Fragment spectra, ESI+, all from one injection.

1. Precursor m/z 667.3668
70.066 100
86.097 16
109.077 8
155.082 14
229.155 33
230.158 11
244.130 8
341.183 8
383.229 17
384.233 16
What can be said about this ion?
Best ion formula, uncertain: C34H48N7O7+. What was isolated is the M+1 isotope of that ion. Eluted at 722 s.

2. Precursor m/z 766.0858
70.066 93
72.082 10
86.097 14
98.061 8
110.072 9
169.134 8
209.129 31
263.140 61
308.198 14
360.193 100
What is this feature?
Low-mass fragments fit 169.134 C9H17N2O+, 110.072 C5H8N3+, 98.061 C5H8NO+, 86.097 C5H12N+. No formula scored well. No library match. Eluted at 726 s.

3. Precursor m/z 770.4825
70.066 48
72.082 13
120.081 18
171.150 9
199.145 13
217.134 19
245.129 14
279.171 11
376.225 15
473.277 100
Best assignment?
Peaks explained: 473.277 C25H37N4O5+, 217.134 C13H17N2O+, 120.081 C8H10N+, 70.066 C4H8N+. Ion C40H64N7O8+, likely [M+H]+ of C40H63N7O8; structure open. Eluted at 689 s.
Structure candidates for C40H63N7O8 [M+H]+, most likely first: CC(C)CC(NC(=O)C(Cc1ccccc1)NC(=O)C1CCCN1C(=O)C1CCCN1C(=O)C(NC(=O)C(NC(=O)C(N)C(C)C)C(C)C)C(C)C)C(=O)O (in silico) (0.13); CCC(C)C(NC(=O)C(Cc1ccccc1)NC(=O)C1CCCN1C(=O)C1CCCN1C(=O)C(NC(=O)C(NC(=O)C(N)C(C)C)C(C)C)C(C)C)C(=O)O (in silico) (0.03); other (0.84)

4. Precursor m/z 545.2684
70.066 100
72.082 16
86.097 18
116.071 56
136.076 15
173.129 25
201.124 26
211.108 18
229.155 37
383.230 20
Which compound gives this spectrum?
Low-mass fragments fit 173.129 C8H17N2O2+, 136.076 C8H10NO+, 116.071 C5H10NO2+, 86.097 C5H12N+. Often a marker: 136.076 (tyrosine immonium), 86.097 (leucine or isoleucine immonium); isomers are possible. No formula scored well. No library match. Eluted at 684 s.

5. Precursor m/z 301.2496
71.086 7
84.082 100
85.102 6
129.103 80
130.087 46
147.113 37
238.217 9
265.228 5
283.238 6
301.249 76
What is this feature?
Assigned ions: 130.087 C6H12NO2+, 129.103 C6H13N2O+, 84.082 C5H10N+. Tentatively Lys-C10:0, CCCCCCCCCC(=O)NC(CCCCN)C(=O)O (C16H32N2O3, [M+H]+). Eluted at 702 s.
Structure candidates for C16H32N2O3 [M+H]+, most likely first: Lys-C10:0, CCCCCCCCCC(=O)NC(CCCCN)C(=O)O (0.65); other (0.35)

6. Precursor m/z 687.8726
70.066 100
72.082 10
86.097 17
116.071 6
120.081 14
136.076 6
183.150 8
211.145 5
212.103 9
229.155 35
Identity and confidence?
Low-mass fragments fit 136.076 C8H10NO+, 120.081 C8H10N+, 116.071 C5H10NO2+, 86.097 C5H12N+. Often a marker: 86.097 (leucine or isoleucine immonium); isomers are possible. No formula scored well. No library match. Eluted at 714 s.

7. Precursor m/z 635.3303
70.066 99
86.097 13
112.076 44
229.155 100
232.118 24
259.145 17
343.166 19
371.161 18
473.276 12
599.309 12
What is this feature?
Losses from the precursor: 2 H2O to 599.309, C6H10O5 to 473.276. Assigned ions: 229.155 C11H21N2O3+, 70.066 C4H8N+. Ion C31H47N4O10+, likely [M+H]+ of C31H46N4O10; structure open. Eluted at 683 s.

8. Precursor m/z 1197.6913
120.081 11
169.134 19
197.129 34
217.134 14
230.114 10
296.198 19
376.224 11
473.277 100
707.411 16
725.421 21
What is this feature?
Fragment formulas: 376.224 C20H30N3O4+, 296.198 C15H26N3O3+, 217.134 C13H17N2O+, 197.129 C10H17N2O2+, 169.134 C9H17N2O+, 120.081 C8H10N+. Best ion formula, uncertain: C58H93N12O15+. Eluted at 688 s.

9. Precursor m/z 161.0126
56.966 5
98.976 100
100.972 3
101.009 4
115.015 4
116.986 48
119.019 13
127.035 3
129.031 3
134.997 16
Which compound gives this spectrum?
Likely magnesium adduct ion: MgC4H9O3S+. Eluted at 699 s.

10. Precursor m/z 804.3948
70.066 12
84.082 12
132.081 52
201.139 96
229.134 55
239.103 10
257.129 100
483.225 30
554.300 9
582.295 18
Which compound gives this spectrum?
Assigned ions: 257.129 C15H17N2O2+, 201.139 C13H17N2+. Best ion formula, uncertain: C41H54N7O10+. Eluted at 685 s.

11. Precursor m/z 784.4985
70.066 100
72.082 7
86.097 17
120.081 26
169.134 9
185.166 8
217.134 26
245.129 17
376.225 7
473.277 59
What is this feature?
Low-mass fragments fit 169.134 C9H17N2O+, 120.081 C8H10N+, 86.097 C5H12N+. Often a marker: 120.081 (phenylalanine immonium), 86.097 (leucine or isoleucine immonium); isomers are possible. No formula scored well. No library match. Eluted at 696 s.

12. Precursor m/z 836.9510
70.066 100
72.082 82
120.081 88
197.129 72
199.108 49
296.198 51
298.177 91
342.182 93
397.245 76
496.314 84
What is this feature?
Low-mass fragments fit 120.081 C8H10N+. Often a marker: 120.081 (phenylalanine immonium); isomers are possible. No formula scored well. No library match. Eluted at 694 s.

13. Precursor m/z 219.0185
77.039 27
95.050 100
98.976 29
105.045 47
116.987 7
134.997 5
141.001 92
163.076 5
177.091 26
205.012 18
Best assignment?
Low-mass fragments fit 105.045 C6H5N2+. No formula scored well. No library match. Eluted at 708 s.

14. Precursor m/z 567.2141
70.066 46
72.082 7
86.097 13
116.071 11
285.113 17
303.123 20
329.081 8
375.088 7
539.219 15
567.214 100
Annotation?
Losses from the precursor: CO to 539.219. Low-mass fragments fit 116.071 C5H10NO2+, 86.097 C5H12N+. Often a marker: 86.097 (leucine or isoleucine immonium); isomers are possible. No formula scored well. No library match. Eluted at 687 s.

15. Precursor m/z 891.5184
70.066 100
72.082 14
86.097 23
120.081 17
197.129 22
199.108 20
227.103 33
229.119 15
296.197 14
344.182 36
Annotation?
Low-mass fragments fit 120.081 C8H10N+, 86.097 C5H12N+. Often a marker: 120.081 (phenylalanine immonium), 86.097 (leucine or isoleucine immonium); isomers are possible. No formula scored well. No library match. Eluted at 711 s.

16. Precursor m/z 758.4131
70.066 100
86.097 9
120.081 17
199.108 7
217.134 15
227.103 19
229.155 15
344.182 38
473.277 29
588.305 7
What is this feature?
Low-mass fragments fit 120.081 C8H10N+, 86.097 C5H12N+. Often a marker: 120.081 (phenylalanine immonium); isomers are possible. No formula scored well. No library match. Eluted at 686 s.

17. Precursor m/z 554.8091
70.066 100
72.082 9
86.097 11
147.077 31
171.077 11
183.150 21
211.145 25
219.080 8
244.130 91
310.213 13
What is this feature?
Low-mass fragments fit 171.077 C7H11N2O3+, 147.077 C5H11N2O3+, 86.097 C5H12N+. No formula scored well. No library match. Eluted at 682 s.

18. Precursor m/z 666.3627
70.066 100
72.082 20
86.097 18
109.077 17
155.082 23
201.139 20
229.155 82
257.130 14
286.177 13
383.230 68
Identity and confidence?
Main product ions: 383.230 C18H31N4O5+, 229.155 C11H21N2O3+, 155.082 C7H11N2O2+, 70.066 C4H8N+. Ion C34H48N7O7+, likely [M+H]+ of C34H47N7O7; structure open. Eluted at 717 s.

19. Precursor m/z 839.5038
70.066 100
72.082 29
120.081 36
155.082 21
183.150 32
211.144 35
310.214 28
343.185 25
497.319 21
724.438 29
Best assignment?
Low-mass fragments fit 155.082 C7H11N2O2+, 120.081 C8H10N+. Often a marker: 120.081 (phenylalanine immonium); isomers are possible. No formula scored well. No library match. Eluted at 692 s.

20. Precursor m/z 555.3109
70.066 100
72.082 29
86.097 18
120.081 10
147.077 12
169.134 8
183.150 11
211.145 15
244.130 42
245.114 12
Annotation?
Low-mass fragments fit 169.134 C9H17N2O+, 147.077 C5H11N2O3+, 120.081 C8H10N+, 86.097 C5H12N+. Often a marker: 86.097 (leucine or isoleucine immonium); isomers are possible. No formula scored well. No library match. Eluted at 684 s.

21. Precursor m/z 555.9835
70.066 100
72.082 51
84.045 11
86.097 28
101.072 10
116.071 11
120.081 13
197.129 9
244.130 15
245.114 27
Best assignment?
Low-mass fragments fit 120.081 C8H10N+, 116.071 C5H10NO2+, 101.072 C4H9N2O+, 86.097 C5H12N+, 84.045 C4H6NO+. Often a marker: 86.097 (leucine or isoleucine immonium); isomers are possible. No formula scored well. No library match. Eluted at 683 s.

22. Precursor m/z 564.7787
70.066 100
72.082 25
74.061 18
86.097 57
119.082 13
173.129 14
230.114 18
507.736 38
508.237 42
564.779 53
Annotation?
Low-mass fragments fit 173.129 C8H17N2O2+, 119.082 C4H11N2O2+, 86.097 C5H12N+. Often a marker: 86.097 (leucine or isoleucine immonium); isomers are possible. No formula scored well. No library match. Eluted at 697 s.

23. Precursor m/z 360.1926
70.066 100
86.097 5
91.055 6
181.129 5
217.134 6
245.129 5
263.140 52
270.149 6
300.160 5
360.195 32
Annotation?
Main product ions: 270.149 C17H20NO2+, 263.140 C14H19N2O3+, 70.066 C4H8N+. Tentatively Pro-Pro-Phe, O=C(O)C(Cc1ccccc1)NC(=O)C1CCCN1C(=O)C1CCCN1 or a related isomer (C19H25N3O4, [M+H]+). Eluted at 720 s.
Structure candidates for C19H25N3O4 [M+H]+, most likely first: Pro-Pro-Phe, O=C(O)C(Cc1ccccc1)NC(=O)C1CCCN1C(=O)C1CCCN1 (0.41); other (0.59)

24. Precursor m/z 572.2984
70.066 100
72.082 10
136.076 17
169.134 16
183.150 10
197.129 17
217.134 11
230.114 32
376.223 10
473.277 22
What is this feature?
Low-mass fragments fit 169.134 C9H17N2O+, 136.076 C8H10NO+. Often a marker: 136.076 (tyrosine immonium); isomers are possible. No formula scored well. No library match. Eluted at 682 s.

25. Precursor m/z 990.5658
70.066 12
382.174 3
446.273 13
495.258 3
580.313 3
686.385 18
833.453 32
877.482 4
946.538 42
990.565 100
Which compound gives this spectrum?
Assigned ions: 946.538 C47H73N9NaO10+, 877.482 C43H66N8NaO10+, 70.066 C4H8N+. Tentatively CC(C)CC(NC(=O)C(Cc1ccccc1)NC(=O)C1CCCN1C(=O)C1CCCN1C(=O)C(NC(=O)C(NC(=O)C(NC(=O)C1CCCN1C(=O)C(N)C(C)O)C(C)C)C(C)C)C(C)C)C(=O)O or a related isomer (C49H77N9O11, [M+Na]+). Eluted at 691 s.
Structure candidates for C49H77N9O11 [M+Na]+, most likely first: CC(C)CC(NC(=O)C(Cc1ccccc1)NC(=O)C1CCCN1C(=O)C1CCCN1C(=O)C(NC(=O)C(NC(=O)C(NC(=O)C1CCCN1C(=O)C(N)C(C)O)C(C)C)C(C)C)C(C)C)C(=O)O (0.18); other (0.82)

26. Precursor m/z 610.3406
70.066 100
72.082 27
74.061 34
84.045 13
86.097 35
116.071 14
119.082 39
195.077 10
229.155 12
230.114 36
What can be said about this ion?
Low-mass fragments fit 119.082 C4H11N2O2+, 116.071 C5H10NO2+, 86.097 C5H12N+, 84.045 C4H6NO+, 74.061 C3H8NO+. Often a marker: 86.097 (leucine or isoleucine immonium); isomers are possible. No formula scored well. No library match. Eluted at 685 s.

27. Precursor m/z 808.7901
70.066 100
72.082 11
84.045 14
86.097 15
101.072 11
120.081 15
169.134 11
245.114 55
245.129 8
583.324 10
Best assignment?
Low-mass fragments fit 169.134 C9H17N2O+, 120.081 C8H10N+, 101.072 C4H9N2O+, 86.097 C5H12N+. Often a marker: 86.097 (leucine or isoleucine immonium); isomers are possible. No formula scored well. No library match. Eluted at 726 s.

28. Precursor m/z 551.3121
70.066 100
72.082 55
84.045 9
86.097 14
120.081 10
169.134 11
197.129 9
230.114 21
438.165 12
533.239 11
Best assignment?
Low-mass fragments fit 169.134 C9H17N2O+, 120.081 C8H10N+, 86.097 C5H12N+, 84.045 C4H6NO+. No formula scored well. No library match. Eluted at 694 s.

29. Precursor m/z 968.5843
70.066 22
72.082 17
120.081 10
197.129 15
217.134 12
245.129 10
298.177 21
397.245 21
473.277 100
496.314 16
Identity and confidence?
Assigned ions: 298.177 C14H24N3O4+, 72.082 C4H10N+, 70.066 C4H8N+. Tentatively CC(C)CC(NC(=O)C(Cc1ccccc1)NC(=O)C1CCCN1C(=O)C1CCCN1C(=O)C(NC(=O)C(NC(=O)C(NC(=O)C1CCCN1C(=O)C(N)C(C)O)C(C)C)C(C)C)C(C)C)C(=O)O or a related isomer (C49H77N9O11, [M+H]+). Eluted at 684 s.
Structure candidates for C49H77N9O11 [M+H]+, most likely first: CC(C)CC(NC(=O)C(Cc1ccccc1)NC(=O)C1CCCN1C(=O)C1CCCN1C(=O)C(NC(=O)C(NC(=O)C(NC(=O)C1CCCN1C(=O)C(N)C(C)O)C(C)C)C(C)C)C(C)C)C(=O)O (0.29); other (0.71)

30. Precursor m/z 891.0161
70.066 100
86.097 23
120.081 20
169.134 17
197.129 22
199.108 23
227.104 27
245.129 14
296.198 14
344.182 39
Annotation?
Low-mass fragments fit 169.134 C9H17N2O+, 120.081 C8H10N+, 86.097 C5H12N+. Often a marker: 120.081 (phenylalanine immonium), 86.097 (leucine or isoleucine immonium); isomers are possible. No formula scored well. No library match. Eluted at 711 s.

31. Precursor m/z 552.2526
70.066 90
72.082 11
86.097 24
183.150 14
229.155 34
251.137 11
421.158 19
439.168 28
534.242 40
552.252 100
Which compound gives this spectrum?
Losses from the precursor: H2O to 534.242. Low-mass fragments fit 86.097 C5H12N+. Often a marker: 86.097 (leucine or isoleucine immonium); isomers are possible. No formula scored well. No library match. Eluted at 688 s.

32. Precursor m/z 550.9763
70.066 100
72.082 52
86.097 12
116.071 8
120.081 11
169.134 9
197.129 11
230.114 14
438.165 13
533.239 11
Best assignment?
Low-mass fragments fit 169.134 C9H17N2O+, 120.081 C8H10N+, 116.071 C5H10NO2+, 86.097 C5H12N+. No formula scored well. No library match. Eluted at 693 s.

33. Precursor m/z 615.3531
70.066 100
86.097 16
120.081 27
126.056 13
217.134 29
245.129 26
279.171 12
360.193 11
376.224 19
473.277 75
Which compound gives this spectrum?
Low-mass fragments fit 126.056 C6H8NO2+, 120.081 C8H10N+, 86.097 C5H12N+. Often a marker: 120.081 (phenylalanine immonium), 86.097 (leucine or isoleucine immonium); isomers are possible. No formula scored well. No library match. Eluted at 703 s.

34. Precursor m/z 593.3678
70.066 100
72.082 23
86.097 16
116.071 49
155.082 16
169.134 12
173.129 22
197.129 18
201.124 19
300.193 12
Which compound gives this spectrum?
Peaks explained: 173.129 C8H17N2O2+, 116.071 C5H10NO2+, 72.082 C4H10N+, 70.066 C4H8N+. Best ion formula, uncertain: C29H49N6O7+. Eluted at 697 s.

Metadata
Species: Yokenella regensburgei
MS platform: Q Exactive
Preparation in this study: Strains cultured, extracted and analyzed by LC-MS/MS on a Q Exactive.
Run details: strain: BAC068
Title: Tiny Earth JGI strains Batch 1
